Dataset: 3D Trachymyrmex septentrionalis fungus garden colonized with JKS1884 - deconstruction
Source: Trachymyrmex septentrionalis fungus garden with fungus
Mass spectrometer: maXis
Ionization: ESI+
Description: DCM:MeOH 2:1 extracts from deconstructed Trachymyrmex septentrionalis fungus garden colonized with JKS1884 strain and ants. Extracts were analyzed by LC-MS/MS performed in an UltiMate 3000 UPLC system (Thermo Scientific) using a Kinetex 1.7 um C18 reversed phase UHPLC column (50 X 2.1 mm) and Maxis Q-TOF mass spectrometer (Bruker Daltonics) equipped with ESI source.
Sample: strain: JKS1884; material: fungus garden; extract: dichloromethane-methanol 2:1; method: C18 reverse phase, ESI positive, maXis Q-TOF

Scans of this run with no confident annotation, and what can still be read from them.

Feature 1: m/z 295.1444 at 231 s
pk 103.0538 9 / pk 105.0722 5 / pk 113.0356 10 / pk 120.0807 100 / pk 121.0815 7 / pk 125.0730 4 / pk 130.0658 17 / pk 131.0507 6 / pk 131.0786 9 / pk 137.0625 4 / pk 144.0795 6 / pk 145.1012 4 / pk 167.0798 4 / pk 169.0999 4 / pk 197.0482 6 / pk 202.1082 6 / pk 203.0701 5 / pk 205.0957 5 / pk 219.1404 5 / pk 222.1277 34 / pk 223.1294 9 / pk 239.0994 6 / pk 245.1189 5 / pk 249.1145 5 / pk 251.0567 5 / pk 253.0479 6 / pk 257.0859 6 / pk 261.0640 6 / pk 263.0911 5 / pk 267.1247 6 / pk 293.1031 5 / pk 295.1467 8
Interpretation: Best ion formula, uncertain: C18H19N2O2+.
Fragment ions: 295.1467 C18H19N2O2+ precursor; 222.1277 C16H16N+ (C2H3NO2 lost); 145.1012 C11H13+; 130.0658 C9H8N+; 120.0807 C8H10N+; 113.0356 C4H5N2O2+; 103.0538 C8H7+

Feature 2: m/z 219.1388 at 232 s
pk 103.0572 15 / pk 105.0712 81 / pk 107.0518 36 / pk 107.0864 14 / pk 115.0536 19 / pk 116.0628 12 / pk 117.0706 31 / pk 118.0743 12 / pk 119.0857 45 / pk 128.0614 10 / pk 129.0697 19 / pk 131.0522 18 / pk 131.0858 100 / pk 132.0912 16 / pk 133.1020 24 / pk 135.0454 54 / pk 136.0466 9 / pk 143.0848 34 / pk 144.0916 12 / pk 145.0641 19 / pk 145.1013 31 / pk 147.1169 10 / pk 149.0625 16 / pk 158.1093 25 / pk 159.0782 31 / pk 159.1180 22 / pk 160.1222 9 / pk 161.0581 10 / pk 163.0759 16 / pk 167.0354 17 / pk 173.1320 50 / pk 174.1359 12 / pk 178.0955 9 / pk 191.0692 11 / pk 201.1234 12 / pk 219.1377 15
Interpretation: Likely formula C14H18O2 ([M+H]+, ion C14H19O2+).
Fragment ions: 219.1377 C14H19O2+ precursor; 173.1320 C13H17+ (CH2O2 lost); 163.0759 C10H11O2+ (C4H8 lost); 159.1180 C12H15+ (C2H4O2 lost); 158.1093 C12H14+•; 147.1169 C11H15+ (C3H4O2 lost); 145.1013 C11H13+ (C3H6O2 lost); 145.0641 C10H9O+ (C4H10O lost); 143.0848 C11H11+ (C3H8O2 lost); 133.1020 C10H13+ (C4H6O2 lost); 131.0858 C10H11+ (C4H8O2 lost); 129.0697 C10H9+ (C4H10O2 lost); 128.0614 C10H8+•; 119.0857 C9H11+; 117.0706 C9H9+; 116.0628 C9H8+•; 115.0536 C9H7+; 107.0864 C8H11+

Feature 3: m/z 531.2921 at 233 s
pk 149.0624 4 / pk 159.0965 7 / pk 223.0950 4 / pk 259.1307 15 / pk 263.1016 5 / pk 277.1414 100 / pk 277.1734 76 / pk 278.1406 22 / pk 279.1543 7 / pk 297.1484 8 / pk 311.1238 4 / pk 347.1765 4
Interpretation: Ion formula C28H44NaO8+; adduct and structure open. This scan alone may not settle the call.
Fragment ions: 277.1414 C14H22NaO4+; 259.1307 C14H20NaO3+; 223.0950 C10H16NaO4+

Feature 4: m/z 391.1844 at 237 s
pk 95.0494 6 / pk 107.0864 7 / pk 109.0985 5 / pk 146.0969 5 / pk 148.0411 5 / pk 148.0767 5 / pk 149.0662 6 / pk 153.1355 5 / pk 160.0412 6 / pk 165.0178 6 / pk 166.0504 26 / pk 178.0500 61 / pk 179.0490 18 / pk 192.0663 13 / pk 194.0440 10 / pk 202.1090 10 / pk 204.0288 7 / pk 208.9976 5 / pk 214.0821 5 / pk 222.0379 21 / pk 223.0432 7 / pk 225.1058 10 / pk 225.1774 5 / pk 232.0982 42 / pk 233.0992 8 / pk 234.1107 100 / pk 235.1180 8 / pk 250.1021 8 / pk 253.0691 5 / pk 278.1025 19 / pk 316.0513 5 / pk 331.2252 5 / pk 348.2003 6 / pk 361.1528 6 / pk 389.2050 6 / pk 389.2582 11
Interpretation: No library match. Formula: undetermined. Low-mass fragments fit 146.0969 C10H12N+, 107.0864 C8H11+, 95.0494 C6H7O+.

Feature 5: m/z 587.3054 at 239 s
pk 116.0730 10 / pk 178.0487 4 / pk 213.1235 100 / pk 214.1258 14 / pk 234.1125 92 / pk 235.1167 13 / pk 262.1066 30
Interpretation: Best ion formula, uncertain: C30H43N4O8+. This ion alone may not settle the call.
Fragment ions: 234.1125 C13H16NO3+; 213.1235 C10H17N2O3+

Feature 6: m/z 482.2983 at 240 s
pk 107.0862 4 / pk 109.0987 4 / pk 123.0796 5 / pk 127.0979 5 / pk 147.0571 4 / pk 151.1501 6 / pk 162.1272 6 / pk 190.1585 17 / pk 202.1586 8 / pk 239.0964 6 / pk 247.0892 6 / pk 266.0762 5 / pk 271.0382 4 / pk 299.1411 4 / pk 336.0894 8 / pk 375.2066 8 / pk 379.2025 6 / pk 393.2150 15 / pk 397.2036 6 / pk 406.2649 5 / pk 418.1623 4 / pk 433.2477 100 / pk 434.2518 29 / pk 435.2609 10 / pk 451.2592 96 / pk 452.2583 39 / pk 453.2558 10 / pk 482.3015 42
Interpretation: Best ion formula, uncertain: C28H40N3O4+.
Possible structures for C28H39N3O4 [M+H]+ (probability): Citrinadin B, CNC12CN3C(C)CCCC3CC1(O)C(C)(C)C1(C2)C(=O)Nc2c(C(=O)C3OC3(C)C)cccc21 (0.34); not listed (0.66)
Fragment ions: 482.3015 C28H40N3O4+ precursor; 451.2592 C27H35N2O4+ (CH5N lost); 433.2477 C27H33N2O3+ (CH7NO lost); 379.2025 C23H27N2O3+; 299.1411 C17H19N2O3+; 202.1586 C14H20N+; 190.1585 C13H20N+; 162.1272 C11H16N+; 107.0862 C8H11+

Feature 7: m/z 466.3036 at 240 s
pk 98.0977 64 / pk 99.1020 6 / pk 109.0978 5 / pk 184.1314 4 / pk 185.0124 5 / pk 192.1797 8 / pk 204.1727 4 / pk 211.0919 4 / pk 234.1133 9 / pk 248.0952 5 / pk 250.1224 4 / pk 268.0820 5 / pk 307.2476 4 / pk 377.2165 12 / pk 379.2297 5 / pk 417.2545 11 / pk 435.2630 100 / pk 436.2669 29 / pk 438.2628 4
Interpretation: Likely formula C28H39N3O3 ([M+H]+, ion C28H40N3O3+).
Possible structures for C28H39N3O3 [M+H]+ (probability): Deoxycitrinadin B, CNC12CN3C(C)CCCC3CC1C(C)(C)C1(C2)C(=O)Nc2c(C(=O)C3OC3(C)C)cccc21 (0.51); CNC12CN3C(C)CC(O)CC3CC1(O)C(C)(C)C1(C2)C(=O)Nc2c(C#CC(C)C)cccc21 (0.04); not listed (0.45)
Fragment ions: 435.2630 C27H35N2O3+ (CH5N lost); 417.2545 C27H33N2O2+ (CH7NO lost); 250.1224 C17H16NO+; 234.1133 C13H16NO3+

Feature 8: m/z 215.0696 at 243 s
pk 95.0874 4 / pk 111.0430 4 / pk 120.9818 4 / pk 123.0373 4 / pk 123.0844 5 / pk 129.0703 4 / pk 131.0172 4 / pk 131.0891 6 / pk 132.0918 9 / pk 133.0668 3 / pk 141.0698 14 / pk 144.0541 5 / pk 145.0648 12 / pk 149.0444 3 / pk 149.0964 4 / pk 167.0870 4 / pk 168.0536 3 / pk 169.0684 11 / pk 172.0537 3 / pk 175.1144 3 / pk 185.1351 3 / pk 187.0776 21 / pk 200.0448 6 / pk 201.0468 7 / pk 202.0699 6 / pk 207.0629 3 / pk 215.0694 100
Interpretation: Best ion formula, uncertain: C13H11O3+.

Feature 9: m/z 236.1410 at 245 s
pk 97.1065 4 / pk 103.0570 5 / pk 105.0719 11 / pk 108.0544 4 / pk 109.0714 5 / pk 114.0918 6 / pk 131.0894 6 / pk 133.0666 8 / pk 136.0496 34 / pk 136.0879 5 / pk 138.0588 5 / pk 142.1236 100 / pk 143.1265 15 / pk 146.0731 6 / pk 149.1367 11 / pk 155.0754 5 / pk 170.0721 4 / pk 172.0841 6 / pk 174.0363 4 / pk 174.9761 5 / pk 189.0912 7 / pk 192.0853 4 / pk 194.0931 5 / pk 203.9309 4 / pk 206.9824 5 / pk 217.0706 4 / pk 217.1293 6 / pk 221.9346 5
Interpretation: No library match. Formula: undetermined. Low-mass fragments fit 142.1236 C8H16NO+, 114.0918 C6H12NO+.

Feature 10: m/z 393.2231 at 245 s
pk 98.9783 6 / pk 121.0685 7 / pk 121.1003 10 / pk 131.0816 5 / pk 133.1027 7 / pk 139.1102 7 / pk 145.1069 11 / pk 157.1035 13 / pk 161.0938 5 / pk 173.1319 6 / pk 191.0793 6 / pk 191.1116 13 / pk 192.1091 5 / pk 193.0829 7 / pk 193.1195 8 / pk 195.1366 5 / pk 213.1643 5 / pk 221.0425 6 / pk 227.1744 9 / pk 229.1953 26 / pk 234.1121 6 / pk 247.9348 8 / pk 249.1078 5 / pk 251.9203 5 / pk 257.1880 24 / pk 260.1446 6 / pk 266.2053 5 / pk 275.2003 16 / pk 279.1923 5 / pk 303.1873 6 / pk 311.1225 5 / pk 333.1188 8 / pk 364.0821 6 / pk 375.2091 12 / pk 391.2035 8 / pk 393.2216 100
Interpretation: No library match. Formula: undetermined. Low-mass fragments fit 173.1319 C13H17+, 131.0816 C5H11N2O2+.

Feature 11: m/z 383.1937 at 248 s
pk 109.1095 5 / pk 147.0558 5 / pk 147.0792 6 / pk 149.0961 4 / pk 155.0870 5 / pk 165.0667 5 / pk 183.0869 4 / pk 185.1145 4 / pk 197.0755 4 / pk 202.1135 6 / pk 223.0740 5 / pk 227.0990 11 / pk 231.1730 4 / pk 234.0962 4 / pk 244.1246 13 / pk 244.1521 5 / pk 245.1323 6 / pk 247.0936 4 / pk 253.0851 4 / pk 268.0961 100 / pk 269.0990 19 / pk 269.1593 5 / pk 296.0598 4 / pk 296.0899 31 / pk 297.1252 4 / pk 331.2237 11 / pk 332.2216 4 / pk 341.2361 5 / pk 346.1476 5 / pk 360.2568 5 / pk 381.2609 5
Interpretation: Best ion formula, uncertain: C22H27N2O4+. This scan alone may not settle the call.
Fragment ions: 297.1252 C17H17N2O3+ (C5H10O lost); 268.0961 C16H14NO3+; 253.0851 C16H13O3+; 245.1323 C19H17+; 244.1246 C19H16+•; 165.0667 C8H9N2O2+; 149.0961 C10H13O+; 147.0558 C8H7N2O+

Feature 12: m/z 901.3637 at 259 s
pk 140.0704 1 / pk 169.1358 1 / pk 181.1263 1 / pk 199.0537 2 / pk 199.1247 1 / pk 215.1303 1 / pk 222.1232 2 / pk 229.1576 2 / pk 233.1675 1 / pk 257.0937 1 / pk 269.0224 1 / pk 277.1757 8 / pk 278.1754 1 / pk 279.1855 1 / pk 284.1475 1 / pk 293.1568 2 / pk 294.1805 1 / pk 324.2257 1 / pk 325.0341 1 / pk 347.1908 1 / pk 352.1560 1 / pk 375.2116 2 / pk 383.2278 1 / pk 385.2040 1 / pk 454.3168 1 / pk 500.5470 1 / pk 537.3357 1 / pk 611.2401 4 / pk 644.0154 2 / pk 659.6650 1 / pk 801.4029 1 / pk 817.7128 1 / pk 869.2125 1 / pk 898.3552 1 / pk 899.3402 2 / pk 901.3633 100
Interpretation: Best ion formula, uncertain: C48H54N4NaO12+. This ion alone may not settle the call.
Fragment ions: 901.3633 C48H54N4NaO12+ precursor; 352.1560 C21H22NO4+; 347.1908 C12H28N4NaO6+; 324.2257 C15H31N3NaO3+; 284.1475 C12H23NNaO5+; 279.1855 C19H23N2+; 278.1754 C16H24NO3+; 277.1757 C12H25N2O5+; 222.1232 C11H16N3O2+; 215.1303 C12H15N4+; 140.0704 C7H10NO2+

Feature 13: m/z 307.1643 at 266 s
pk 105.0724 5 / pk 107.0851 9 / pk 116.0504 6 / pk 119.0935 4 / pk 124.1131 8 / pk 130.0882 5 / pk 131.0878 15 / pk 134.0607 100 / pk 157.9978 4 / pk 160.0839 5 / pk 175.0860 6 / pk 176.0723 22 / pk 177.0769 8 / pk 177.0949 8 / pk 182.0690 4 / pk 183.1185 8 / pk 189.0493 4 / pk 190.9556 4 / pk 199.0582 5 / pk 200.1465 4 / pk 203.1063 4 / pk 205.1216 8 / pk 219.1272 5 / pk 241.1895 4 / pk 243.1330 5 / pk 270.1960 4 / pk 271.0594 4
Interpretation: Best ion formula, uncertain: C16H23N2O4+.
Fragment ions: 243.1330 C11H19N2O4+ (C5H4 lost); 205.1216 C13H17O2+; 203.1063 C13H15O2+; 175.0860 C10H11N2O+; 134.0607 C8H8NO+; 124.1131 C8H14N+; 116.0504 C8H6N+; 107.0851 C8H11+

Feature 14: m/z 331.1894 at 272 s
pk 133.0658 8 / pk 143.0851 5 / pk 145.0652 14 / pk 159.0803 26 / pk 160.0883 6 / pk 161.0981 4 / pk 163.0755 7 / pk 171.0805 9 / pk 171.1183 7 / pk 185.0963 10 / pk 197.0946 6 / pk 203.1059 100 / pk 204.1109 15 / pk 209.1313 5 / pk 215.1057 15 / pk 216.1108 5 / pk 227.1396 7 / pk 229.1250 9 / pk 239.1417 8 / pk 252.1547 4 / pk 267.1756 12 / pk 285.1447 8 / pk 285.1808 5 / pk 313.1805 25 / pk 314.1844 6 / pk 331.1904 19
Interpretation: [M+H]+ of C20H26O4; probably 15-Hydroxy-7-oxodehydroabietic acid, CC(C)(O)c1ccc2c(c1)C(=O)CC1C(C)(C(=O)O)CCCC21C or a near isomer. Class: Prenol lipids.
Possible structures for C20H26O4 [M+H]+ (probability): 15-Hydroxy-7-oxodehydroabietic acid, CC(C)(O)c1ccc2c(c1)C(=O)CC1C(C)(C(=O)O)CCCC21C (0.32); not listed (0.68)
Fragment ions: 331.1904 C20H27O4+ precursor; 313.1805 C20H25O3+ (H2O lost); 267.1756 C19H23O+ (CH2O2 + H2O lost); 203.1059 C13H15O2+; 185.0963 C13H13O+; 171.0805 C12H11O+; 163.0755 C10H11O2+; 159.0803 C11H11O+; 145.0652 C10H9O+; 143.0851 C11H11+; 133.0658 C9H9O+

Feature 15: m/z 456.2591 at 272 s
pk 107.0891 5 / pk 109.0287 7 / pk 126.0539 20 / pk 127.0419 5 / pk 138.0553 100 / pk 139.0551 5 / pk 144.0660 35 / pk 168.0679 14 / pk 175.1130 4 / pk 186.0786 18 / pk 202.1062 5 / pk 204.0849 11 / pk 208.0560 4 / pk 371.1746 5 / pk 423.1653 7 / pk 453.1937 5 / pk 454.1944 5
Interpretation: Likely formula C23H37NO8 ([M+H]+, ion C23H38NO8+). This scan alone may not settle the call.
Possible structures for C23H37NO8 [M+H]+ (probability): Brasilane E, CC(=O)NC1C(OCC2(C=O)OC23CC(C)(C)CC2C(C)CCC23)OC(CO)C(O)C1O (0.15); not listed (0.85)
Fragment ions: 175.1130 C12H15O+; 144.0660 C6H10NO3+; 139.0551 C11H7+; 138.0553 C7H8NO2+; 109.0287 C6H5O2+

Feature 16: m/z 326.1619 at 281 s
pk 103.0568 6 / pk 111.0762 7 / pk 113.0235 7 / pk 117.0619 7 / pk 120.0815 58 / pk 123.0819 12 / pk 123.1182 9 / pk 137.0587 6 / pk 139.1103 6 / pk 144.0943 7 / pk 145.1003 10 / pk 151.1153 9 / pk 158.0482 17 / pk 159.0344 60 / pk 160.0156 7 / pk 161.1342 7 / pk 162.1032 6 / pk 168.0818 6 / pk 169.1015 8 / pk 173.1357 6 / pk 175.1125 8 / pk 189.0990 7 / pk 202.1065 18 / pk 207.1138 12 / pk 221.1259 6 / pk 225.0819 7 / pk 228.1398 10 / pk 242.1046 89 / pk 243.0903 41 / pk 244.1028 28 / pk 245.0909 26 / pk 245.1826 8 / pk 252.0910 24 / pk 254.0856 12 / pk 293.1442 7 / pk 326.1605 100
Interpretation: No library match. Formula: undetermined. Losses from the precursor: C8H13NO5 to 123.0819. Low-mass fragments fit 169.1015 C13H13+, 168.0818 C12H10N+, 120.0815 C8H10N+, 113.0235 C5H5O3+. Possible markers: 120.0815 (phenylalanine immonium).
